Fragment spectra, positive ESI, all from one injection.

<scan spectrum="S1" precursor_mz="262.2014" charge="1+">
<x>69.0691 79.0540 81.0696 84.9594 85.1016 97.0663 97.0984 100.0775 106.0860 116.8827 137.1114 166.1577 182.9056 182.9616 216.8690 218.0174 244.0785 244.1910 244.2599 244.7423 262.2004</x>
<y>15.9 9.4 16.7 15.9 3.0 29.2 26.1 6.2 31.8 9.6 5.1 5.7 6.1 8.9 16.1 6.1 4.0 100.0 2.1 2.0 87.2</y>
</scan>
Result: C13H28NO4+; most likely C13H27NO4 as [M+H]+. No structure assigned. Estimated probability 0.83. Retention 9.6 min.
Peak formulas, by exact mass: 262.2004 C13H28NO4+ (precursor); 244.1910 C13H26NO3+ (H2O lost); 106.0860 C4H12NO2+ (C9H16O2 lost); 81.0696 C6H9+ (C7H19NO4 lost); 79.0540 C6H7+ (C7H21NO4 lost); 69.0691 C5H9+ (C8H19NO4 lost)

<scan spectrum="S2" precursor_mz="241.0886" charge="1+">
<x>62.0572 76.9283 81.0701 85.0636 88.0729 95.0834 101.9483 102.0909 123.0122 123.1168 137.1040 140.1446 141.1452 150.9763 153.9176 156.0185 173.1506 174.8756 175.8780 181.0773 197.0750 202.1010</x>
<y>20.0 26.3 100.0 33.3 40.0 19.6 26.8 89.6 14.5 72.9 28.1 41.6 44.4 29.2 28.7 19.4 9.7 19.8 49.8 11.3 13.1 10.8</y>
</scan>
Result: Small ions: 123.1168 C9H15+, 81.0701 C6H9+. No formula scored well. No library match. Retention 9.3 min.

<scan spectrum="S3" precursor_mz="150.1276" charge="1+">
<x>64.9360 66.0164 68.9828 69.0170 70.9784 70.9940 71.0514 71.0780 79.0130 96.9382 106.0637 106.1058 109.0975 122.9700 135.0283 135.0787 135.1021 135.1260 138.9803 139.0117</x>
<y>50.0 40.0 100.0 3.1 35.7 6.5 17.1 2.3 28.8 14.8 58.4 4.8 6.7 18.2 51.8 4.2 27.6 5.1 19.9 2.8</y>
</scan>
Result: Best ion formula, uncertain: C10H16N+. Some main peaks are unassigned, so the spectrum may be mixed. Retention 9.4 min.

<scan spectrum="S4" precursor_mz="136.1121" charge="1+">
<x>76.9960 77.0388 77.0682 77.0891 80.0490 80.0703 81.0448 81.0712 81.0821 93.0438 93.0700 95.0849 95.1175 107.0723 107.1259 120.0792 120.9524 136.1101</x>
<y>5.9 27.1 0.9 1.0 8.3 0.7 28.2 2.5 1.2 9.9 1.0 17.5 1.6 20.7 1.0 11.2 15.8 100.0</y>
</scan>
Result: Mass differences fit C4H8 to 80.0490, C3H9N to 77.0388. Small ions: 95.0849 C7H11+, 80.0490 C5H6N+, 77.0388 C6H5+. No formula scored well. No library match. Retention 9.7 min.

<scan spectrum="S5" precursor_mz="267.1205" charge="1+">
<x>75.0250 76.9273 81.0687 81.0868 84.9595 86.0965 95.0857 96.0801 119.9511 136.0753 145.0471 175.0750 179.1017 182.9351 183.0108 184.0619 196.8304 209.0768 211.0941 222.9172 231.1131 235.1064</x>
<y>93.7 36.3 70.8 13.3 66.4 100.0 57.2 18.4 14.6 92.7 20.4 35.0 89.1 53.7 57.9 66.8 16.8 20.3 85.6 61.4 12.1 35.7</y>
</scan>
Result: Small ions: 96.0801 C6H10N+, 95.0857 C7H11+, 86.0965 C5H12N+. Possible markers: 86.0965 (leucine or isoleucine immonium). No formula scored well. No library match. Retention 9.6 min.

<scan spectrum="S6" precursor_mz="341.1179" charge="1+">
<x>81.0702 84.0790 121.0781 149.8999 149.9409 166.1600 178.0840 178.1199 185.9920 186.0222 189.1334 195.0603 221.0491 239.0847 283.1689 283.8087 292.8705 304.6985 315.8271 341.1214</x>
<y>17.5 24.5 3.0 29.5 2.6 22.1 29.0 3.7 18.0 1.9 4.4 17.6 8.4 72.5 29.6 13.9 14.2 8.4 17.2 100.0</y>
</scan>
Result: Mass differences fit C6H10O4 to 195.0603. Small ions: 81.0702 C6H9+. No formula scored well. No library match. Retention 9.4 min.

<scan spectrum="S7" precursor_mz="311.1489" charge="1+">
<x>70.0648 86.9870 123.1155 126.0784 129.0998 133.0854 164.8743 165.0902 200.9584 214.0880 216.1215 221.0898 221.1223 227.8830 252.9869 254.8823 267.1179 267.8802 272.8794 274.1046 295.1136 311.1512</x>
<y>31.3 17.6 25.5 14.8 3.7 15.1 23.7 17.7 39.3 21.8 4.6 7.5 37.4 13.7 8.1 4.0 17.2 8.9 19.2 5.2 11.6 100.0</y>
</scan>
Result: Mass differences fit C6H10O4 to 165.0902. Small ions: 70.0648 C4H8N+. Possible markers: 70.0648 (proline immonium). No formula scored well. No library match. Retention 9.5 min.

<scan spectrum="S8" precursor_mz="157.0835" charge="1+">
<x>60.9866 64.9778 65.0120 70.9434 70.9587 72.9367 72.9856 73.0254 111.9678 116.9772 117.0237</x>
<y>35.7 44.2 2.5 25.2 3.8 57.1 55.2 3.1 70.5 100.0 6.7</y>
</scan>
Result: Likely inorganic or metal-containing ion. A better scan would help confirm this. Estimated probability 0.74. Retention 9.5 min.

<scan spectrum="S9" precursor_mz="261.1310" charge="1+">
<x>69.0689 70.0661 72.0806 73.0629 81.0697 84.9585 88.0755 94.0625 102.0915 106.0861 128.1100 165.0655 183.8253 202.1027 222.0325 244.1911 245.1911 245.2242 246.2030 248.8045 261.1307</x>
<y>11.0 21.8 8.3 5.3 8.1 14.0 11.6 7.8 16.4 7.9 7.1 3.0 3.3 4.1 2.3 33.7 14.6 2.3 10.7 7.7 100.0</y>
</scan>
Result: Small ions: 106.0861 C4H12NO2+, 102.0915 C5H12NO+, 88.0755 C4H10NO+, 81.0697 C6H9+, 72.0806 C4H10N+, 69.0689 C5H9+. No formula scored well. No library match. Retention 9.6 min.

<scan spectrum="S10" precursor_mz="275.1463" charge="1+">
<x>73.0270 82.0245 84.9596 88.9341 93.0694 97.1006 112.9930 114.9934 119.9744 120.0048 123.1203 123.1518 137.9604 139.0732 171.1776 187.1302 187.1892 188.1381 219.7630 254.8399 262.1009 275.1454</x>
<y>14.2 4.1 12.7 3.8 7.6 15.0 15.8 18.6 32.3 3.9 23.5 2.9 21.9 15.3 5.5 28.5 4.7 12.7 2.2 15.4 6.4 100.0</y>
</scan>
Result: Small ions: 97.1006 C7H13+, 93.0694 C7H9+. No formula scored well. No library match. Retention 9.6 min.

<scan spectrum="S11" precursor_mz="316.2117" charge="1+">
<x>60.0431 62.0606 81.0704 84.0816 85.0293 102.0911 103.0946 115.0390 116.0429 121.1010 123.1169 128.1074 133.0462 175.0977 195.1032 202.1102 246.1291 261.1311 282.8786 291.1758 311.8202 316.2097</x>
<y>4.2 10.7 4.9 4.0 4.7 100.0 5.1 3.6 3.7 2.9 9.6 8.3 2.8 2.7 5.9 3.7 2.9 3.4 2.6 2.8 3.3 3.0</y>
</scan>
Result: Best ion formula, uncertain: C16H30NO5+. Estimated probability 0.60. Retention 9.5 min.
Peak formulas, by exact mass: 316.2097 C16H30NO5+ (precursor); 128.1074 C7H14NO+ (C9H16O4 lost); 123.1169 C9H15+ (C7H15NO5 lost); 102.0911 C5H12NO+; 85.0293 C4H5O2+; 84.0816 C5H10N+; 81.0704 C6H9+; 62.0606 C2H8NO+

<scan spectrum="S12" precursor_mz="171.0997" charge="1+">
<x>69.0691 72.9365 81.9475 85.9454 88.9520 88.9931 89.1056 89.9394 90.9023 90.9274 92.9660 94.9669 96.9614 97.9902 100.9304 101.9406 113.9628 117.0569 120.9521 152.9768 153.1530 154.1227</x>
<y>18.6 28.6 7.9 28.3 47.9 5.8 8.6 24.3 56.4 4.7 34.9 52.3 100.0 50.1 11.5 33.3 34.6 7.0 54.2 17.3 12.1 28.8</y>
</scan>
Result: Small ions: 69.0691 C5H9+. No formula scored well. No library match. Retention 9.6 min.

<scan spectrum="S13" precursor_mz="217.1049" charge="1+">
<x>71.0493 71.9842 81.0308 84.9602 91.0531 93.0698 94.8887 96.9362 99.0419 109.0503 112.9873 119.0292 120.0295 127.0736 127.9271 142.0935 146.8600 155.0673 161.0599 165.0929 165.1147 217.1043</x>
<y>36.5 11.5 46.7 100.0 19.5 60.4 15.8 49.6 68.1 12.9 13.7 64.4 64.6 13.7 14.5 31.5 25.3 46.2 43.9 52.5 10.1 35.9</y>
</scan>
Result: Small ions: 93.0698 C7H9+. No formula scored well. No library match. Retention 9.5 min.

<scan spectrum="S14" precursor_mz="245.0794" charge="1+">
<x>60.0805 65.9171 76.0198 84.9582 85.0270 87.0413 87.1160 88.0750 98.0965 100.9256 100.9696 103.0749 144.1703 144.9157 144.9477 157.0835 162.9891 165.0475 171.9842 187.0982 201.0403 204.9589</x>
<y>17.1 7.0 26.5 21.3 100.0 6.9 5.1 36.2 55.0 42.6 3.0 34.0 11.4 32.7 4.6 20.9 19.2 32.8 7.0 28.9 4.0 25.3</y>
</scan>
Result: Ion formula C12H14NaO4+; adduct and structure open. A better scan would help confirm this. Some main peaks are unassigned, so the spectrum may be mixed. Retention 9.4 min.

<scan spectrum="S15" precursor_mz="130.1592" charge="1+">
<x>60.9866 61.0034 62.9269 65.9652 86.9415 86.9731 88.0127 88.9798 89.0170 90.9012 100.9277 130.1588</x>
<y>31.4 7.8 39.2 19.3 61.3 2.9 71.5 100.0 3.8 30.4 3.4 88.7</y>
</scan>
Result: Best ion formula, uncertain: C8H20N+. Some main peaks are unassigned, so the spectrum may be mixed. Retention 9.7 min.

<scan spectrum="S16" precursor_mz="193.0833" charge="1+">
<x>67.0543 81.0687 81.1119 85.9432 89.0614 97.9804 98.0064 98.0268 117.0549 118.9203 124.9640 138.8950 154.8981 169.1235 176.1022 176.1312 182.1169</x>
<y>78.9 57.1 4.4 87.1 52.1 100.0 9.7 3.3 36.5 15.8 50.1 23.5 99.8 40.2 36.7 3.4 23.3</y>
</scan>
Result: Small ions: 117.0549 C5H9O3+, 67.0543 C5H7+. No formula scored well. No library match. Retention 9.7 min.

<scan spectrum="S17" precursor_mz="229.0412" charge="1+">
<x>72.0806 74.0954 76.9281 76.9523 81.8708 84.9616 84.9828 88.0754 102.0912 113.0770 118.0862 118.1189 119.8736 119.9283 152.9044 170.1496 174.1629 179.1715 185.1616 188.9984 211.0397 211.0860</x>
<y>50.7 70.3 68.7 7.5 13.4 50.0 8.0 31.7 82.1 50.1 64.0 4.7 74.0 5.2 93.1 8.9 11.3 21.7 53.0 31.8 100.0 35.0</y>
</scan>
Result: No formula scored well. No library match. Retention 9.7 min.

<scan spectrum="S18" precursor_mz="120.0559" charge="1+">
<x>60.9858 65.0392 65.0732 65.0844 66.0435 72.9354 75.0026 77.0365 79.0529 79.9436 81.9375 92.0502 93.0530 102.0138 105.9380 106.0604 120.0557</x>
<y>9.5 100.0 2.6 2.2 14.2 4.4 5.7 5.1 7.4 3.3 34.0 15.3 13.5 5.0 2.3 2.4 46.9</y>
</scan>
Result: Likely Benzotriazole, c1ccc2n[nH]nc2c1 (C6H5N3, [M+H]+). Class: Benzotriazoles. Estimated probability 0.88. Retention 9.5 min.
Structure candidates for C6H5N3 [M+H]+, most likely first: 0.88 Benzotriazole, c1ccc2n[nH]nc2c1; 0.12 none of these
Peak formulas, by exact mass: 120.0557 C6H6N3+ (precursor); 65.0392 C5H5+ (CHN3 lost)

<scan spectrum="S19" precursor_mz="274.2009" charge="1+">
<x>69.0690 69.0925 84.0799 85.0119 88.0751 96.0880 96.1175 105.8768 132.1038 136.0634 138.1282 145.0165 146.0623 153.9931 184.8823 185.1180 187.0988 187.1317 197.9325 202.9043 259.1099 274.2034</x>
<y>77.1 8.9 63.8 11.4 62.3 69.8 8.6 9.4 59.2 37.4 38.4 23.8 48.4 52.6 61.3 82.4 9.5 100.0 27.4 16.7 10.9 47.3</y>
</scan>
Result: Best ion formula, uncertain: C14H28NO4+. Estimated probability 0.63. Retention 9.5 min.
Peak formulas, by exact mass: 274.2034 C14H28NO4+ (precursor); 187.1317 C10H19O3+ (C4H9NO lost); 185.1180 C10H17O3+ (C4H11NO lost); 138.1282 C9H16N+ (C5H12O4 lost); 88.0751 C4H10NO+ (C10H18O3 lost); 84.0799 C5H10N+ (C9H18O4 lost); 69.0690 C5H9+

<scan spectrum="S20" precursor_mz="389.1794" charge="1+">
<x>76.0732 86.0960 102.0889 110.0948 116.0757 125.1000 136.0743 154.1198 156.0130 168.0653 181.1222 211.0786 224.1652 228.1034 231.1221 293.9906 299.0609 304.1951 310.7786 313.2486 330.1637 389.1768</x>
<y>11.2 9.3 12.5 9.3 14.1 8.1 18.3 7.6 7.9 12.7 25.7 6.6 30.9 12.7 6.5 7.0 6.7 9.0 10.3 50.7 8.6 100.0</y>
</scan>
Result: Small ions: 86.0960 C5H12N+. Possible markers: 86.0960 (leucine or isoleucine immonium). No formula scored well. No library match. Retention 9.7 min.

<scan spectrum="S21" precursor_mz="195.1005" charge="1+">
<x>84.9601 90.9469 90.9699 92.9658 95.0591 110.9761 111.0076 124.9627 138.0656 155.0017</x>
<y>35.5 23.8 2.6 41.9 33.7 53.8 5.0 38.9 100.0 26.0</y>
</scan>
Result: Small ions: 138.0656 C6H8N3O+, 111.0076 C5H3O3+. No formula scored well. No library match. Retention 9.6 min.

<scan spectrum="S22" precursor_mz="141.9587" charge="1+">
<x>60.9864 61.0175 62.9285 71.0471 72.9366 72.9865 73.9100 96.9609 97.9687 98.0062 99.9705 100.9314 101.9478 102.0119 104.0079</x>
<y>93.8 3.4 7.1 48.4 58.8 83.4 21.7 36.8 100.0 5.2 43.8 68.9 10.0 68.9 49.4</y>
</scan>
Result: Likely inorganic or metal-containing ion. Estimated probability 0.80. Retention 9.5 min.

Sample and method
Organism or sample type: Homo sapiens
Acquired on: 6540 Q-TOF LC/MS
Sample metadata: treatment: anti-CD3/CD28 antibodies; time: 16 h; material: MAIT cells (CD161+ TCR Va7.2+), intracellular extract
Title: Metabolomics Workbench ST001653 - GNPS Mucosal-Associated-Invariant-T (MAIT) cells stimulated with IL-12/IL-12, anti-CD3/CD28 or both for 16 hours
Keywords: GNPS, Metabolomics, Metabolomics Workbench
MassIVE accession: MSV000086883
